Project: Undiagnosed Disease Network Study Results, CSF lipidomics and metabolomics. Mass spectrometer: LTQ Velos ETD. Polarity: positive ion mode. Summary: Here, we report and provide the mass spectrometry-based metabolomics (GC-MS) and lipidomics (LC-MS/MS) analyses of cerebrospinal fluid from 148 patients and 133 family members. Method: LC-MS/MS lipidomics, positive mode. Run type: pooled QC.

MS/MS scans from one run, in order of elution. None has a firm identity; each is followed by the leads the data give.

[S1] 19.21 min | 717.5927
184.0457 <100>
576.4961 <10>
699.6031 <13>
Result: Ion formula C40H82N2O6P+; adduct and structure open. This scan alone may not settle the call. Much of the strong signal is not assigned to this ion.

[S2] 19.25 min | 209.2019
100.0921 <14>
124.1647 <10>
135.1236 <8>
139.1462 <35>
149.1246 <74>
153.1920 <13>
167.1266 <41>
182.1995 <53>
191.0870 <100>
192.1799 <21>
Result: Ion formula C13H25N2+; adduct and structure open. This scan alone may not settle the call.

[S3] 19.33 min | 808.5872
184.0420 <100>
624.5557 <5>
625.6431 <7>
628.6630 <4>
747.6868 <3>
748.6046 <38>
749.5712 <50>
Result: Tentative composition C46H83NO8P+. This scan alone may not settle the call.

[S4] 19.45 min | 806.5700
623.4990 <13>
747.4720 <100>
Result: Tentative composition C44H82NNaO8P+. This scan alone may not settle the call. Much of the strong signal is not assigned to this ion.

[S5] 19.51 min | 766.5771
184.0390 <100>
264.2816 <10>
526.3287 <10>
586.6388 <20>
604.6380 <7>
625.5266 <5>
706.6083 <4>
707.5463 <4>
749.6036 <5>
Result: Tentative composition C44H81NO7P+. This scan alone may not settle the call.
Annotated peaks: 184.0390 C11H6NO2+

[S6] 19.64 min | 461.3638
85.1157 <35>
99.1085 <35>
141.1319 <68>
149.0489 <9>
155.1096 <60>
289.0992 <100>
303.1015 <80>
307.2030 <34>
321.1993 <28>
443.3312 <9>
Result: Ion formula C29H49O4+; adduct and structure open. This scan alone may not settle the call. Much of the strong signal is not assigned to this ion.

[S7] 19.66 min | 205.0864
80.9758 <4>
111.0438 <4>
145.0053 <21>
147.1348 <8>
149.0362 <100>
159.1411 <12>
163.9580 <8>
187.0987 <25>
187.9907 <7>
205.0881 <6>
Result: Tentative composition C12H13O3+. This scan alone may not settle the call. Much of the strong signal is not assigned to this ion.

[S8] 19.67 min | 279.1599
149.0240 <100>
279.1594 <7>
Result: [M+H]+ of C16H22O4; a weak lead is Dibutyl phthalate, CCCCOC(=O)c1ccccc1C(=O)OCCCC or something close to it. Likely class: Benzene and substituted derivatives.
Candidates for C16H22O4 [M+H]+, with the chance of each: Dibutyl phthalate, CCCCOC(=O)c1ccccc1C(=O)OCCCC, p=0.52; Octyl hydrogen phthalate, CCCCCCCCOC(=O)c1ccccc1C(=O)O, p=0.05; Diisobutyl phthalate, CC(C)COC(=O)c1ccccc1C(=O)OCC(C)C, p=0.04; not listed, p=0.39
Annotated peaks: 149.0240 C8H5O3+; 279.1594 C16H23O4+ (precursor)

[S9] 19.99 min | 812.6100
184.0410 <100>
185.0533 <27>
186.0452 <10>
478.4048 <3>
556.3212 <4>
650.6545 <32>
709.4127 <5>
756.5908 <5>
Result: Tentative composition C46H85NO8P+. What was isolated is the M+2 isotope of that ion.

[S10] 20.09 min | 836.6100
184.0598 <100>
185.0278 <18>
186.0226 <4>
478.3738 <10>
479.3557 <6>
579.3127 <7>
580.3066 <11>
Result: Tentative composition C48H85NO8P+. What was isolated is the M+2 isotope of that ion.

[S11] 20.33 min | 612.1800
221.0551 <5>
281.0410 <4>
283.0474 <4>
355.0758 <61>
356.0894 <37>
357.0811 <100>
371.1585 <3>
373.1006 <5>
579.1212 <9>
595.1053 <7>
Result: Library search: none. No confident formula.

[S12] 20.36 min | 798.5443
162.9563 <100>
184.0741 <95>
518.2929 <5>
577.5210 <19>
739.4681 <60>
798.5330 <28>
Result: Likely formula C42H82NO8P ([M+K]+, ion C42H82KNO8P+).
Annotated peaks: 162.9563 C2H5KO4P+; 577.5210 C37H69O4+; 739.4681 C39H73KO8P+

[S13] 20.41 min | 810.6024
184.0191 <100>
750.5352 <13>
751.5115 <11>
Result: Tentative composition C46H85NO8P+. Much of the strong signal is not assigned to this ion.

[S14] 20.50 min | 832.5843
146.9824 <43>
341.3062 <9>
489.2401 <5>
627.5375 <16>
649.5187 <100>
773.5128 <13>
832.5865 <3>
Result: Tentatively the lipid PC 38:4 (C46H84NO8P, [M+Na]+).
Annotated peaks: 146.9824 C2H5NaO4P+; 341.3062 C21H41O3+; 489.2401 C25H39NaO6P+; 627.5375 C41H71O4+; 773.5128 C43H75NaO8P+; 832.5865 C46H84NNaO8P+ (precursor)

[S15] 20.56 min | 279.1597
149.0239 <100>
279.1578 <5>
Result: Likely formula C16H22O4 ([M+H]+, ion C16H23O4+).
Candidates for C16H22O4 [M+H]+, with the chance of each: Dibutyl phthalate, CCCCOC(=O)c1ccccc1C(=O)OCCCC, p=0.30; Diisobutyl phthalate, CC(C)COC(=O)c1ccccc1C(=O)OCC(C)C, p=0.07; Octyl hydrogen phthalate, CCCCCCCCOC(=O)c1ccccc1C(=O)O, p=0.07; not listed, p=0.56
Annotated peaks: 149.0239 C8H5O3+; 279.1578 C16H23O4+ (precursor)
